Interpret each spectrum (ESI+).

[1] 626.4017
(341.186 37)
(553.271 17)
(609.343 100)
Ion formula C37H56NO7+; adduct and structure open. A better scan would help confirm this. Some main peaks are unassigned, so the spectrum may be mixed. It comes off at 22.6 min.

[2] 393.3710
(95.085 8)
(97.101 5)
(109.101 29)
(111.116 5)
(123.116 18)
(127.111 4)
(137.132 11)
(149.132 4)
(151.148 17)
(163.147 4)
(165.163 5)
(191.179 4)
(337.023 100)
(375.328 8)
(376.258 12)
Tentative composition C26H49O2+. A better scan would help confirm this. It comes off at 23.3 min.

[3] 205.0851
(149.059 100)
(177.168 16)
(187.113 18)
Tentative composition C12H13O3+. (p = 0.74). It comes off at 22.5 min.
Assigned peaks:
149.059: C9H9O2+ loss of C3H4O

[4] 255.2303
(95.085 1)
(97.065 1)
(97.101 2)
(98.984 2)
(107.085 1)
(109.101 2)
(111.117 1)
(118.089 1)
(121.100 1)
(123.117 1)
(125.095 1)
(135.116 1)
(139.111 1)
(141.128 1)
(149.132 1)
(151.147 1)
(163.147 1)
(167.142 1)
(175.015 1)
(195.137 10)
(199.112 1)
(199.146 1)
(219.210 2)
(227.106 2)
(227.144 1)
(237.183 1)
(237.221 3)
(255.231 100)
Ion formula C16H31O2+; adduct and structure open. It comes off at 22.0 min.

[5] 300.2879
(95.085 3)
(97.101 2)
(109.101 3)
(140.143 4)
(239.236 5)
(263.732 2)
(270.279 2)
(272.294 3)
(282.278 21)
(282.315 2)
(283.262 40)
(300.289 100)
Tentatively Palmitoylethanolamide, CCCCCCCCCCCCCCCC(=O)NCCO or a related isomer (C18H37NO2, [M+H]+). (p = 0.59). It comes off at 22.0 min.
Assigned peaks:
95.085: C7H11+
97.101: C7H13+
109.101: C8H13+
140.143: C9H18N+
239.236: C16H31O+ loss of C2H7NO
270.279: C17H36NO+ loss of CH2O
272.294: C17H38NO+ loss of CO
282.278: C18H36NO+ loss of H2O
283.262: C18H35O2+ loss of NH3
300.289: precursor
Candidates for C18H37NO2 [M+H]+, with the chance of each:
Palmitoylethanolamide, CCCCCCCCCCCCCCCC(=O)NCCO, p=59%
2-aminoethyl hexadecanoate, CCCCCCCCCCCCCCCC(=O)OCCN, p=3%
none of these, p=38%

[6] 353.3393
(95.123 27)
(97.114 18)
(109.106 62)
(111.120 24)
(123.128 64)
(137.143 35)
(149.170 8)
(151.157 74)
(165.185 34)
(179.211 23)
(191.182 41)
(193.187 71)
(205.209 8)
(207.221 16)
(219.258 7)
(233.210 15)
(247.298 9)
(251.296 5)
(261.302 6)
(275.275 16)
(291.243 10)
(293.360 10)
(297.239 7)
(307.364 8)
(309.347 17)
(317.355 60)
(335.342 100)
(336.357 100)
Tentative composition C23H45O2+. A better scan would help confirm this. Some main peaks are unassigned, so the spectrum may be mixed. It comes off at 22.2 min.

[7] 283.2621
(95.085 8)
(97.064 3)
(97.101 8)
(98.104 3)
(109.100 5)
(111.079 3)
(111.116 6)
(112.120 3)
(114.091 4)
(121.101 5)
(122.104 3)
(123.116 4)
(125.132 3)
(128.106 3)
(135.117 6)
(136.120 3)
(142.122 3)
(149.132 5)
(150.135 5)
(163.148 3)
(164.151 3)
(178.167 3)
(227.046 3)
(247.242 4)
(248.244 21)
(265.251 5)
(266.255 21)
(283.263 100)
C18H35O2+; most likely C18H34O2 as [M+H]+. No structure assigned. It comes off at 22.5 min.

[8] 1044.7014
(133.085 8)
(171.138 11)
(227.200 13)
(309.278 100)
Small ions: 171.138 C10H19O2+, 133.085 C6H13O3+. It comes off at 23.0 min.

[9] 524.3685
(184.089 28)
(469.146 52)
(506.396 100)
Tentative composition C26H55NO7P+. Some main peaks are unassigned, so the spectrum may be mixed. It comes off at 22.5 min.

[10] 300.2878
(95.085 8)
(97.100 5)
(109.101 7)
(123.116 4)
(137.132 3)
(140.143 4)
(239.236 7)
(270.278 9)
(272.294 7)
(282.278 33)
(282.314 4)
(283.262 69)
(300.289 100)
Tentatively Palmitoylethanolamide, CCCCCCCCCCCCCCCC(=O)NCCO or a related isomer (C18H37NO2, [M+H]+). (p = 0.59). It comes off at 23.2 min.
Assigned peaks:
95.085: C7H11+
97.100: C7H13+
109.101: C8H13+
123.116: C9H15+
137.132: C10H17+
140.143: C9H18N+
239.236: C16H31O+ loss of C2H7NO
270.278: C17H36NO+ loss of CH2O
272.294: C17H38NO+ loss of CO
282.278: C18H36NO+ loss of H2O
283.262: C18H35O2+ loss of NH3
300.289: precursor
Candidates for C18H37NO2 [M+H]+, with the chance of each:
Palmitoylethanolamide, CCCCCCCCCCCCCCCC(=O)NCCO, p=59%
2-aminoethyl hexadecanoate, CCCCCCCCCCCCCCCC(=O)OCCN, p=3%
none of these, p=38%

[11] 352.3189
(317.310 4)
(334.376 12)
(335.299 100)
Tentative composition C22H42NO2+. A better scan would help confirm this. Some main peaks are unassigned, so the spectrum may be mixed. It comes off at 22.3 min.

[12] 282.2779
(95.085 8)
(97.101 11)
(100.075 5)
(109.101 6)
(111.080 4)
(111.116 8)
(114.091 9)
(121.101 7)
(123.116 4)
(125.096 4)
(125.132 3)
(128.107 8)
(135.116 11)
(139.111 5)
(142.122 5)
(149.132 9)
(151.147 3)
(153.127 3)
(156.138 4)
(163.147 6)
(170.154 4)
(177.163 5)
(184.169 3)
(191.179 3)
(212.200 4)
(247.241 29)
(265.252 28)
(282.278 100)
A weak lead: FA 18:1 amide, C18H35NO, [M+H]+. (p = 0.61). It comes off at 23.1 min.
Assigned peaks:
95.085: C7H11+
97.101: C7H13+
100.075: C5H10NO+
109.101: C8H13+
111.080: C7H11O+
111.116: C8H15+
114.091: C6H12NO+
121.101: C9H13+
123.116: C9H15+
125.096: C8H13O+
125.132: C9H17+
128.107: C7H14NO+
135.116: C10H15+
139.111: C9H15O+
142.122: C8H16NO+
149.132: C11H17+
151.147: C11H19+
153.127: C10H17O+
156.138: C9H18NO+
170.154: C10H20NO+
184.169: C11H22NO+ loss of C7H14
212.200: C13H26NO+ loss of C5H10
247.241: C18H31+ loss of H2O + NH3
265.252: C18H33O+ loss of NH3
282.278: precursor

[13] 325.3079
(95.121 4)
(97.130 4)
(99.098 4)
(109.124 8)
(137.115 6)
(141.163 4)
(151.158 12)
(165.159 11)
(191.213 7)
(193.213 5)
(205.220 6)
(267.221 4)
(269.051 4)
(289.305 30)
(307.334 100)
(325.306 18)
Ion formula C21H41O2+; adduct and structure open. A better scan would help confirm this. Some main peaks are unassigned, so the spectrum may be mixed. It comes off at 23.3 min.

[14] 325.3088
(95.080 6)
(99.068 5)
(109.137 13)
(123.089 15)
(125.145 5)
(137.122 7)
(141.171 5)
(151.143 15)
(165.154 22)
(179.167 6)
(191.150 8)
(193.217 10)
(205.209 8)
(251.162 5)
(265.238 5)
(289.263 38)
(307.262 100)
Ion formula C21H41O2+; adduct and structure open. A better scan would help confirm this. Some main peaks are unassigned, so the spectrum may be mixed. It comes off at 22.1 min.

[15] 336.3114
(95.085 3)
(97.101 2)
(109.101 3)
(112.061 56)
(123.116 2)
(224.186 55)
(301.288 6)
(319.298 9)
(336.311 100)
Tentatively CC(C)(C)CC(C)(C)Nc1ncnc(NC(C)(C)CC(C)(C)C)n1 (C19H37N5, [M+H]+). (p = 0.53). It comes off at 22.9 min.
Assigned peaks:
95.085: C7H11+
97.101: C7H13+
109.101: C8H13+
123.116: C9H15+
224.186: C11H22N5+
336.311: precursor
Candidates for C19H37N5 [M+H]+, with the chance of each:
CC(C)(C)CC(C)(C)Nc1ncnc(NC(C)(C)CC(C)(C)C)n1, p=53%
2-N,4-N-bis(2-ethylhexyl)-1,3,5-triazine-2,4-diamine, CCCCC(CC)CNc1ncnc(NCC(CC)CCCC)n1, p=6%
CCC(C)(C)C(C)(C)Nc1ncnc(NC(C)(C)C(C)(C)CC)n1, p=4%
none of these, p=37%

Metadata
Source: Homo sapiens
MS platform: LTQ Orbitrap Velos
Material: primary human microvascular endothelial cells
Treatment: mock infection
Method: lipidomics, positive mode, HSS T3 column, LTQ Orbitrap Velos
Extract: MPLEx chloroform phase (lipids)
Time: 48 h
Title: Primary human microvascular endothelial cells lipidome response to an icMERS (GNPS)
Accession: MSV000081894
